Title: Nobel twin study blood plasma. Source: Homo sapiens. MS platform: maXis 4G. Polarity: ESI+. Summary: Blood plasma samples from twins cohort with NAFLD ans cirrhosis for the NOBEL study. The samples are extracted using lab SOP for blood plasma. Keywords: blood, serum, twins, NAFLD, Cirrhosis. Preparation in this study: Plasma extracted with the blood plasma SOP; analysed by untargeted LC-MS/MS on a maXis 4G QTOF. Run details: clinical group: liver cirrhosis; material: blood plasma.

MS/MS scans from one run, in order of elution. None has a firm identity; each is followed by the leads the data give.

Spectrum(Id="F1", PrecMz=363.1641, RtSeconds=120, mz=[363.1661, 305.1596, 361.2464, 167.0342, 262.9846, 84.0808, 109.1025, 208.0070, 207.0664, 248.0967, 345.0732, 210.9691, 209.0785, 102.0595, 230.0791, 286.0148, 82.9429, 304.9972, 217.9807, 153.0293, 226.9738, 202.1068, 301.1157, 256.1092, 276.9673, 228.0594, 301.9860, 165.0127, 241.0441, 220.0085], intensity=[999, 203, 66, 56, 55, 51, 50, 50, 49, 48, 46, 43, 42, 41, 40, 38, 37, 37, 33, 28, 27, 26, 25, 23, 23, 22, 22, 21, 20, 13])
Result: Fragments with one fitting formula: 109.1025 C8H13+, 84.0808 C5H10N+.

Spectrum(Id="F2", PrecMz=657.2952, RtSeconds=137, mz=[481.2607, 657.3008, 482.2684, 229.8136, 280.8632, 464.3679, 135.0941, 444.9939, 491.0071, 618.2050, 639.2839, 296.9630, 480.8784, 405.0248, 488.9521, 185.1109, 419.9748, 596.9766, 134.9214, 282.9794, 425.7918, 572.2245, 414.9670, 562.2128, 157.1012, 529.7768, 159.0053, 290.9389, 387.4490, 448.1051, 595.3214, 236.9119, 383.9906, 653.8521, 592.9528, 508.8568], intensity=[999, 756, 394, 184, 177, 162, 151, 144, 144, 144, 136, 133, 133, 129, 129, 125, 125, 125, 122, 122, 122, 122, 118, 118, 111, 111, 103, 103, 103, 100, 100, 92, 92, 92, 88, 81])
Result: Best ion formula, uncertain: C26H50NaO17+. This scan alone may not settle the call.

Spectrum(Id="F3", PrecMz=242.1315, RtSeconds=180, mz=[168.0581, 242.1303, 186.0707, 115.0543, 151.0346, 170.0525, 188.0678, 116.0621, 169.0640, 219.0254, 168.0288, 186.9933, 141.9560, 216.0180, 180.0755, 95.0849, 117.0980, 120.0435, 224.1262, 200.1159, 117.0666, 153.0265, 145.1038, 223.1367, 140.9571, 165.1329, 167.9034, 187.0668, 141.1273, 163.9667, 179.1034, 185.2231, 203.9971, 96.9611, 143.0729, 171.0346], intensity=[999, 737, 354, 116, 96, 80, 80, 68, 62, 45, 43, 43, 42, 34, 30, 28, 26, 26, 26, 24, 24, 24, 23, 23, 22, 22, 22, 22, 22, 22, 22, 22, 22, 20, 20, 20], label=["C9H11ClN+ (loss of C4H10O)", "C13H21ClNO+ (precursor)", "", "C9H7+", "", "", "", "", "", "", "", "", "", "", "", "", "", "", "", "", "", "", "", "", "", "", "", "", "", "", "", "", "", "", "", ""])
Result: [M+H]+ of C13H20ClNO; best candidate, uncertain: threo-Dihydrobupropion, CC(NC(C)(C)C)C(O)c1cccc(Cl)c1. Class: Benzene and substituted derivatives.
Candidates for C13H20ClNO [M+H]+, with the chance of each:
- threo-Dihydrobupropion, CC(NC(C)(C)C)C(O)c1cccc(Cl)c1, p=0.56
- 2-(tert-butylamino)-1-(4-chlorophenyl)propan-1-ol, CC(NC(C)(C)C)C(O)c1ccc(Cl)cc1, p=0.03
- CC(NC(C)(C)C)C(O)c1ccccc1Cl (in silico), p=0.03
- not listed, p=0.38

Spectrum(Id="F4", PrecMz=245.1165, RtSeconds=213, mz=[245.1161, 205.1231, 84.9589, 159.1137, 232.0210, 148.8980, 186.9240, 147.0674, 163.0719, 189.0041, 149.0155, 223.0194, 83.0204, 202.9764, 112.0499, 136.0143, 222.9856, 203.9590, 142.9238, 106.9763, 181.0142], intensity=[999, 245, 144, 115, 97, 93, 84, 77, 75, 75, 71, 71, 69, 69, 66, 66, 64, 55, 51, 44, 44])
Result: Best ion formula, uncertain: C13H18NaO3+. Another ion of the same compound would help confirm this.

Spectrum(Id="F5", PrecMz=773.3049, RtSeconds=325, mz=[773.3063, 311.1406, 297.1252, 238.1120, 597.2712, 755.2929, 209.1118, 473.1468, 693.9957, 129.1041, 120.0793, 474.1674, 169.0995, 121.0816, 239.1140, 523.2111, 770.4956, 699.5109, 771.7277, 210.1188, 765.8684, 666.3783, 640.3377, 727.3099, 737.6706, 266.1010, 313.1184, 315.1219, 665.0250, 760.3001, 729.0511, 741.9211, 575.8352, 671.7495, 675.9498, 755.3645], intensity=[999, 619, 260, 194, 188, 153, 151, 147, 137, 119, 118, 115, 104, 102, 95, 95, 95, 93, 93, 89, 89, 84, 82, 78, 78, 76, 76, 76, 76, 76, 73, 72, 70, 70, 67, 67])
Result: Losses from the precursor: H2O to 755.2929, C6H8O6 to 597.2712.

Spectrum(Id="F6", PrecMz=659.1213, RtSeconds=372, mz=[341.0565, 343.0527, 437.1955, 342.0607, 359.0663, 81.0290, 235.0383, 313.1613, 393.0343, 299.1453, 330.0247, 287.0842, 167.1209, 344.0642, 163.0197, 341.9448, 359.0156, 360.0616, 376.0336, 447.0493, 437.2416, 514.2284, 289.0343, 239.1149, 320.0731, 251.0599, 273.0275, 312.1160, 511.2376, 357.9731, 285.0417, 343.1531, 645.2568, 329.1605, 356.1130, 539.2739], intensity=[999, 291, 249, 190, 118, 85, 75, 73, 73, 68, 64, 56, 55, 54, 53, 52, 49, 49, 49, 48, 47, 47, 46, 45, 45, 44, 44, 44, 44, 43, 42, 42, 42, 39, 39, 39], label=["", "", "", "", "", "", "", "", "", "C22H19O+", "", "", "", "", "", "", "", "", "", "", "", "", "", "C9H19O7+", "", "", "", "", "", "", "", "", "", "", "", ""])
Result: Ion formula C34H30Cl2NaO8+; adduct and structure open. This scan alone may not settle the call.

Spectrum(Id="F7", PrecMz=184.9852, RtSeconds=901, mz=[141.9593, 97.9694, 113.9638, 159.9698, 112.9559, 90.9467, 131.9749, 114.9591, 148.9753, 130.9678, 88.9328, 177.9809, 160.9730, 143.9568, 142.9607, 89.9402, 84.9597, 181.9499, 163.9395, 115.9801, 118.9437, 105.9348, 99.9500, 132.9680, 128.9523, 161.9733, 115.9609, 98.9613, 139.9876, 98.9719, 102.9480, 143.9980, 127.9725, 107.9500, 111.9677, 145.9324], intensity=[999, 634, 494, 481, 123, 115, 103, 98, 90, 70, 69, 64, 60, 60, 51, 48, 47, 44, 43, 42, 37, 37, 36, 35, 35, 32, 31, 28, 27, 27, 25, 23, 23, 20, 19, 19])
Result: Reads as inorganic or metal-containing ion.
